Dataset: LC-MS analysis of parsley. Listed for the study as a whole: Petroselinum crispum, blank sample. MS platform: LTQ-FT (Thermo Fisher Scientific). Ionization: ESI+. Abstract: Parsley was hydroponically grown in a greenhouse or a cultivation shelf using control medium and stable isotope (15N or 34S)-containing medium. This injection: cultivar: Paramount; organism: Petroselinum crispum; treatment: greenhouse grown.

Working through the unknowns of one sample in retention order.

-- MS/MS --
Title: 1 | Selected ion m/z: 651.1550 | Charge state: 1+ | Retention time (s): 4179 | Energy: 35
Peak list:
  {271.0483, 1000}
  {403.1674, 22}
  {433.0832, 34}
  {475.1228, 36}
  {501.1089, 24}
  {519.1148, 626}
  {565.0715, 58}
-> Ion formula C29H31O17+; adduct and structure open. This scan alone may not settle the call. Some main peaks are unassigned, so the spectrum may be mixed.

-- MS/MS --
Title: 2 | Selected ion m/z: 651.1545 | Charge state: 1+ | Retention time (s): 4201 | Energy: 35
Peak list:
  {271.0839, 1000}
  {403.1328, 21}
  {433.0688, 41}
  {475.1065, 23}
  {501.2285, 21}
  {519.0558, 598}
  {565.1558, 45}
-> Ion formula C29H31O17+; adduct and structure open. This scan alone may not settle the call.

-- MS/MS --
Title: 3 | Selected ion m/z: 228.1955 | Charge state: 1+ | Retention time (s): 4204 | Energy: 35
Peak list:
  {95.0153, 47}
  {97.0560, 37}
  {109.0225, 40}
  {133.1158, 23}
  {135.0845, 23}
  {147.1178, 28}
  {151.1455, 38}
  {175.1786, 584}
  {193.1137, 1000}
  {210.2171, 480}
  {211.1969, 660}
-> Tentative composition C13H26NO2+. This scan alone may not settle the call. Some main peaks are unassigned, so the spectrum may be mixed.

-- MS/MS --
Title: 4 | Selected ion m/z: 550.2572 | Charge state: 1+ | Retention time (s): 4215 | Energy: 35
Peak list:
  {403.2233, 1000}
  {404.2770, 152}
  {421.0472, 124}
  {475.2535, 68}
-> Candidate ion formulas, none certain: C27H40N3O7S+, score 0.13. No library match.

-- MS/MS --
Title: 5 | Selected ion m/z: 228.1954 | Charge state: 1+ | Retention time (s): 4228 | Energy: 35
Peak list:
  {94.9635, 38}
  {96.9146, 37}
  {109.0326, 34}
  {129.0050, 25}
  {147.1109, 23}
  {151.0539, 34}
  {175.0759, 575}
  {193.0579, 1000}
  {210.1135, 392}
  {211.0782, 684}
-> Tentative composition C13H26NO2+. This scan alone may not settle the call. Some main peaks are unassigned, so the spectrum may be mixed.

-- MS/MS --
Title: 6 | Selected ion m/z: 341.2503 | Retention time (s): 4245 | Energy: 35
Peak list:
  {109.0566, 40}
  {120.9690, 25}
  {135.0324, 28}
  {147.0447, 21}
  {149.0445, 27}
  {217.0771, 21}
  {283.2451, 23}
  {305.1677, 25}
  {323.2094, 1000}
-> Tentative composition C20H37O2S+. This scan alone may not settle the call. Some main peaks are unassigned, so the spectrum may be mixed.

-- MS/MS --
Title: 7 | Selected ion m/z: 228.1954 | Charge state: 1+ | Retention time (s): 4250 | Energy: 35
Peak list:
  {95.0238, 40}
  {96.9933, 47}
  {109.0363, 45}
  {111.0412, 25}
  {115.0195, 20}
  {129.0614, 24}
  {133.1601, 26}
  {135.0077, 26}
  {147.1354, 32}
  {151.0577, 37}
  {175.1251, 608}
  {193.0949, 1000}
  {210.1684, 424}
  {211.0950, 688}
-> Tentative composition C13H26NO2+. Some main peaks are unassigned, so the spectrum may be mixed.

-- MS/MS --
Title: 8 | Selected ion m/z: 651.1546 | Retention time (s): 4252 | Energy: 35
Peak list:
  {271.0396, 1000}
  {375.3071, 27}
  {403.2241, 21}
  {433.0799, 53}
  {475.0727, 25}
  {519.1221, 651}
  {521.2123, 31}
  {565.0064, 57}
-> Ion formula C29H31O17+; adduct and structure open. This scan alone may not settle the call.

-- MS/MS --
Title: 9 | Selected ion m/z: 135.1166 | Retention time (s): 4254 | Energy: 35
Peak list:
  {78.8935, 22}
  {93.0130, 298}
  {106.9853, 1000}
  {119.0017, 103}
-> Ion formula C10H15+; adduct and structure open. This scan alone may not settle the call. Some main peaks are unassigned, so the spectrum may be mixed.

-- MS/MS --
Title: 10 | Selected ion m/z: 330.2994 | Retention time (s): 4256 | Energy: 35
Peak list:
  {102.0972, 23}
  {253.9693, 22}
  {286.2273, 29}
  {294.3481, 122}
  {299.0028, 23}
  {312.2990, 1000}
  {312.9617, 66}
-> Tentative composition C19H40NO3+. This scan alone may not settle the call. Some main peaks are unassigned, so the spectrum may be mixed.

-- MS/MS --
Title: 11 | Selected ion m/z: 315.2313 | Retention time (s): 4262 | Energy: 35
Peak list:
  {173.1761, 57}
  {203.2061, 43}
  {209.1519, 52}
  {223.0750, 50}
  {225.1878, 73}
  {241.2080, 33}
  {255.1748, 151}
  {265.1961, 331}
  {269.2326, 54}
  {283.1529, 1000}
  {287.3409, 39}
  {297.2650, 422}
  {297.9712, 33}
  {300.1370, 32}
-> Ion formula C21H31O2+; adduct and structure open. This scan alone may not settle the call. Some main peaks are unassigned, so the spectrum may be mixed. The spectrum may be mixed.

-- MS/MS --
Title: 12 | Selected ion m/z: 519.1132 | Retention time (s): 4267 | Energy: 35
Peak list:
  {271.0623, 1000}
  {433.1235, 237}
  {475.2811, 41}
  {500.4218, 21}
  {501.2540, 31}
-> Tentative composition C24H23O13+. This scan alone may not settle the call.

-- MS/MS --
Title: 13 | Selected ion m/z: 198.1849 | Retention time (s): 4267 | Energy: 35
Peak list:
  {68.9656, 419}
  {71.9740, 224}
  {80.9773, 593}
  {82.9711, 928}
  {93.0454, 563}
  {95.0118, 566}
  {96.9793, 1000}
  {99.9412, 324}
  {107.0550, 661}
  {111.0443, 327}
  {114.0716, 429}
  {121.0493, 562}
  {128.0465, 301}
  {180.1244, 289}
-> No formula scored well. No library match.

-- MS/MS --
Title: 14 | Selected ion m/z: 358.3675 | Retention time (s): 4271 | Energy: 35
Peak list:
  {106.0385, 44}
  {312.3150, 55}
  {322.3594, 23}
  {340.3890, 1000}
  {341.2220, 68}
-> Tentative composition C22H48NO2+. Some main peaks are unassigned, so the spectrum may be mixed.

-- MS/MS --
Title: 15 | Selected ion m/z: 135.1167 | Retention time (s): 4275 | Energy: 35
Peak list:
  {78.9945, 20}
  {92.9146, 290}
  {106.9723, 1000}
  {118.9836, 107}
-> Ion formula C10H15+; adduct and structure open. This scan alone may not settle the call. Some main peaks are unassigned, so the spectrum may be mixed.

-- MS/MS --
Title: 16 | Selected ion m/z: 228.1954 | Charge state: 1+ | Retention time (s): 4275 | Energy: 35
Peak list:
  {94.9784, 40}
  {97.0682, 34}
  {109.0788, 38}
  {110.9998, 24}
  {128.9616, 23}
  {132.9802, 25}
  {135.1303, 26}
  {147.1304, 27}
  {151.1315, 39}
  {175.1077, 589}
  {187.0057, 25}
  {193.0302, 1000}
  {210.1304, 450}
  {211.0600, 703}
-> Tentative composition C13H26NO2+. Some main peaks are unassigned, so the spectrum may be mixed.

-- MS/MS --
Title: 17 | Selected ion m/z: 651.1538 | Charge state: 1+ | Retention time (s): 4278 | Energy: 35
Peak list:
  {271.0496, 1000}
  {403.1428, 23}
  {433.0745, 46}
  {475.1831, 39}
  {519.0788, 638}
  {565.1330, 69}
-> Ion formula C29H31O17+; adduct and structure open. This scan alone may not settle the call. Some main peaks are unassigned, so the spectrum may be mixed.

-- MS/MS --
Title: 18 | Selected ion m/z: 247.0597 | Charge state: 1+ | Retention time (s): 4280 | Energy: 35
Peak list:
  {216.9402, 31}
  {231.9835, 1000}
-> Ion formula C13H11O5+; adduct and structure open. This scan alone may not settle the call. Some main peaks are unassigned, so the spectrum may be mixed.

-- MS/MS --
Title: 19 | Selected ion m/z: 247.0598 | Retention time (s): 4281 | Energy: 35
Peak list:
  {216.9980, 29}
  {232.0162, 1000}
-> Ion formula C13H11O5+; adduct and structure open. This scan alone may not settle the call. Some main peaks are unassigned, so the spectrum may be mixed.

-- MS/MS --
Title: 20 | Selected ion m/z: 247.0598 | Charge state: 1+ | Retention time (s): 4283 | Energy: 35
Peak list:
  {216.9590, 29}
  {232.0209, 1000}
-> Ion formula C13H11O5+; adduct and structure open. This scan alone may not settle the call. Some main peaks are unassigned, so the spectrum may be mixed.

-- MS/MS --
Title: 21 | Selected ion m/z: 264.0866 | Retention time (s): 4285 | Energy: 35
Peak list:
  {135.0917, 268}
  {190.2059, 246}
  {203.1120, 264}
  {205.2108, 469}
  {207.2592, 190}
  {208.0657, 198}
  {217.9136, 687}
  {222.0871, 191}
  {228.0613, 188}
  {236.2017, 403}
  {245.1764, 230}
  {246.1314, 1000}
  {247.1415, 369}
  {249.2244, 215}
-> Tentative composition C13H14NO5+. Another ion of the same compound would help confirm this. Some main peaks are unassigned, so the spectrum may be mixed.

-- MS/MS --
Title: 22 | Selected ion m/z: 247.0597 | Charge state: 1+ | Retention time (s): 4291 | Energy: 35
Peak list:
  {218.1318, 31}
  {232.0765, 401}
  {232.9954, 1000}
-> Ion formula C13H11O5+; adduct and structure open. This scan alone may not settle the call. Some main peaks are unassigned, so the spectrum may be mixed.

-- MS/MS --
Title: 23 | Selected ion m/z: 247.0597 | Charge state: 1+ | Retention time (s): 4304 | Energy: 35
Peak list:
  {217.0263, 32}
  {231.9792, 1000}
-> Ion formula C13H11O5+; adduct and structure open. This scan alone may not settle the call. Some main peaks are unassigned, so the spectrum may be mixed.

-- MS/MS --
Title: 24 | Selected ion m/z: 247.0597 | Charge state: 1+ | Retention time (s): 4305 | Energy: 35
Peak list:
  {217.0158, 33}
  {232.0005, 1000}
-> Tentative composition C13H11O5+. Some main peaks are unassigned, so the spectrum may be mixed.

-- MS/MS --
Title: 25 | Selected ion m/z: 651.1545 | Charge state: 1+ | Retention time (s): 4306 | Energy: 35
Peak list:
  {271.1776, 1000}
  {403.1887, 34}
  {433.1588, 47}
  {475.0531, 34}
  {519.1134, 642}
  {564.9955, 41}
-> Ion formula C29H31O17+; adduct and structure open. This scan alone may not settle the call. Some main peaks are unassigned, so the spectrum may be mixed.

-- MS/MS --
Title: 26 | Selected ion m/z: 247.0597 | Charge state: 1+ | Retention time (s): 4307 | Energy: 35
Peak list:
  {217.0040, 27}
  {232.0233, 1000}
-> Ion formula C13H11O5+; adduct and structure open. This scan alone may not settle the call. Some main peaks are unassigned, so the spectrum may be mixed.

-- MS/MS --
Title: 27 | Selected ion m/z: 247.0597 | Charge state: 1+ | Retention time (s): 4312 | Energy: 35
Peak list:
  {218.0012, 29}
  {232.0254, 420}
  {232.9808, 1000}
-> Ion formula C13H11O5+; adduct and structure open. This scan alone may not settle the call. Some main peaks are unassigned, so the spectrum may be mixed.

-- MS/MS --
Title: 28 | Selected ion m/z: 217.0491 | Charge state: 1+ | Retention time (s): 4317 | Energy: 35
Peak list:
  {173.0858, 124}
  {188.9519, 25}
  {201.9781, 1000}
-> Ion formula C12H9O4+; adduct and structure open. This scan alone may not settle the call. Some main peaks are unassigned, so the spectrum may be mixed.

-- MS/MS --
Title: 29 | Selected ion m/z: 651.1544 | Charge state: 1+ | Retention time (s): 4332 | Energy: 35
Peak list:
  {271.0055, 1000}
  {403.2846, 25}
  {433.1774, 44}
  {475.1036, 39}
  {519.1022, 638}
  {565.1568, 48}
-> Ion formula C29H31O17+; adduct and structure open. This scan alone may not settle the call. Some main peaks are unassigned, so the spectrum may be mixed.
